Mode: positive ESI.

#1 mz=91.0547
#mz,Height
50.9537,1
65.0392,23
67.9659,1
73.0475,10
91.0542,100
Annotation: Likely siloxane background ion. A better scan would help confirm this. Retention 15 s.

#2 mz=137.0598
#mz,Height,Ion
53.0392,14,C4H5+ loss of C4H4O2
57.0706,14,
67.0547,22,C5H7+ loss of C3H2O2
68.9435,5,
69.0703,6,
79.0553,6,C6H7+ loss of C2H2O2
81.0704,84,C6H9+ loss of C2O2
91.0548,87,C7H7+ loss of CH2O2
93.0703,43,C7H9+ loss of CO2
95.0498,45,C6H7O+ loss of C2H2O
95.0859,100,
105.0338,71,C7H5O+ loss of CH4O
105.0451,13,
109.1012,8,
116.9670,6,
125.0191,8,
137.0595,20,C8H9O2+ (precursor)
Annotation: C8H9O2+; most likely C8H8O2 as [M+H]+. No structure assigned. Likely class: Benzene and substituted derivatives. Retention 17 s.
Chance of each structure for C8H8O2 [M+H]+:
Methyl benzoate, COC(=O)c1ccccc1 0.38
not listed 0.62

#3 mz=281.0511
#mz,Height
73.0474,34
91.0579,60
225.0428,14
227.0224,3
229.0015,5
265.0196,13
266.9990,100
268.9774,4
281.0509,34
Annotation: Likely siloxane background ion. Retention 8 s.

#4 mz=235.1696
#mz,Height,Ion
57.0706,42,C4H9+
61.9007,4,
91.0573,5,
97.0121,4,
179.1066,37,C11H15O2+ loss of C4H8
223.0622,7,
225.0420,4,
235.1693,100,C15H23O2+ (precursor)
Annotation: Tentatively 3,5-Ditert-butyl-4-hydroxybenzaldehyde, CC(C)(C)c1cc(C=O)cc(C(C)(C)C)c1O or a related isomer (C15H22O2, [M+H]+). Retention 10 s.
Chance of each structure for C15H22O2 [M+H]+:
3,5-Ditert-butyl-4-hydroxybenzaldehyde, CC(C)(C)c1cc(C=O)cc(C(C)(C)C)c1O 0.43
3,5-Di-tert-butylsalicylaldehyde, CC(C)(C)c1cc(C=O)c(O)c(C(C)(C)C)c1 0.06
not listed 0.51

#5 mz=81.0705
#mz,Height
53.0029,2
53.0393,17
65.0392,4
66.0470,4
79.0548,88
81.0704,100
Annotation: Precursor loses C2H4 to 53.0393. By mass alone: 79.0548 C6H7+, 53.0393 C4H5+. Retention 4 s.

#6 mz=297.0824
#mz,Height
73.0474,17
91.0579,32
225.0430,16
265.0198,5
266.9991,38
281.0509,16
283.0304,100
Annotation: Probably not a sample metabolite as such: iron adduct ion, FeC10H25O4S+. Retention 3 s.

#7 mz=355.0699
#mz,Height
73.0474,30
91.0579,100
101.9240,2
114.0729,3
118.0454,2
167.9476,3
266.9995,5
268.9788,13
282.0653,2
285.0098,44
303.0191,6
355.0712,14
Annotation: Likely siloxane background ion. Retention 6 s.

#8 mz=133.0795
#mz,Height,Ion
79.0214,3,
88.0220,100,C3H6NS+ loss of C2H7N
93.0369,9,
105.0703,21,
Annotation: [M+H]+ of C5H12N2S; best candidate, uncertain: Tetramethylthiourea, CN(C)C(=S)N(C)C. Likely class: Thioureas. Retention 13 s.
Chance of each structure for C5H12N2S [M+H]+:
Tetramethylthiourea, CN(C)C(=S)N(C)C 0.62
N,N'-Diethylthiourea, CCNC(=S)NCC 0.04
not listed 0.34

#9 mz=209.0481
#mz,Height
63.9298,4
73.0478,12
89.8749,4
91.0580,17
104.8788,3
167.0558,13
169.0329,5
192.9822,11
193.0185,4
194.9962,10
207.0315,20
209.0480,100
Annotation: Likely siloxane background ion. Retention 11 s.

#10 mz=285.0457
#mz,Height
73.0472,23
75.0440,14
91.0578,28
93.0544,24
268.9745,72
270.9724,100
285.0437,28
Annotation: Likely inorganic or metal-containing ion. Retention 5 s.

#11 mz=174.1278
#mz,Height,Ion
52.9980,2,
57.0704,2,C4H9+
88.0221,10,
106.0653,2,C7H8N+ loss of C5H8
118.0655,8,C8H8N+ loss of C4H8
130.0657,2,C9H8N+ loss of C3H8
132.0808,23,C9H10N+ loss of C3H6
144.0807,3,C10H10N+ loss of C2H6
145.0887,4,C10H11N+•
146.0962,2,C10H12N+ loss of C2H4
158.0967,4,C11H12N+ loss of CH4
159.1041,9,C11H13N+•
167.0557,3,
174.1277,100,C12H16N+ (precursor)
Annotation: [M+H]+ of C12H15N; probably 2,2,4-Trimethyl-1,2-dihydroquinoline, CC1=CC(C)(C)Nc2ccccc21 or a near isomer. Likely class: Quinolines and derivatives. Retention 6 s.
Chance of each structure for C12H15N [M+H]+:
2,2,4-Trimethyl-1,2-dihydroquinoline, CC1=CC(C)(C)Nc2ccccc21 0.45
not listed 0.55

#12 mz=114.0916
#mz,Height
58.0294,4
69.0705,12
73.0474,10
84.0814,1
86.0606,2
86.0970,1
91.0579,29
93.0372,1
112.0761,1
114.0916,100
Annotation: C6H12NO+; most likely C6H11NO as [M+H]+. No structure assigned. Retention 3 s.

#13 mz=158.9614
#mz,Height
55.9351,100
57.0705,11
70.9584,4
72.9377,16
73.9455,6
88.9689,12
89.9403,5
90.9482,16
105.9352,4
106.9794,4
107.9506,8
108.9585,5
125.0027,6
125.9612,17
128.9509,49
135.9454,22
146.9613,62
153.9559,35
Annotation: Likely inorganic or metal-containing ion. Retention 19 s.

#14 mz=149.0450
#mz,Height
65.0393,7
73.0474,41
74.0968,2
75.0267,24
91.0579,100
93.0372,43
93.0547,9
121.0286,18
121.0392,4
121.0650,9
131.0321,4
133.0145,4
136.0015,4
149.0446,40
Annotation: By mass alone: 93.0547 C3H9O3+. Retention 8 s.

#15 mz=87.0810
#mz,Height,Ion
53.0029,6,
55.0549,35,C4H7+ loss of CH4O
59.0499,26,C3H7O+ loss of C2H4
67.0549,3,
69.0705,100,C5H9+ loss of H2O
87.0810,26,C5H11O+ (precursor)
Annotation: C5H11O+; most likely C5H10O as [M+H]+. No structure assigned. Retention 8 s.
Chance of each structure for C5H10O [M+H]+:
Pentanal, CCCCC=O 0.28
Cyclopentanol, OC1CCCC1 0.06
1-Penten-3-ol, C=CC(O)CC 0.05
Tetrahydropyran, C1CCOCC1 0.05
not listed 0.56

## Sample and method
Organism: Escherichia coli
Instrument: Q Exactive HF
Preparation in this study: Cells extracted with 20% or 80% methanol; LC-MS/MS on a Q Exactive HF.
Sample: extract: 20% methanol; genotype: wild type
Dataset: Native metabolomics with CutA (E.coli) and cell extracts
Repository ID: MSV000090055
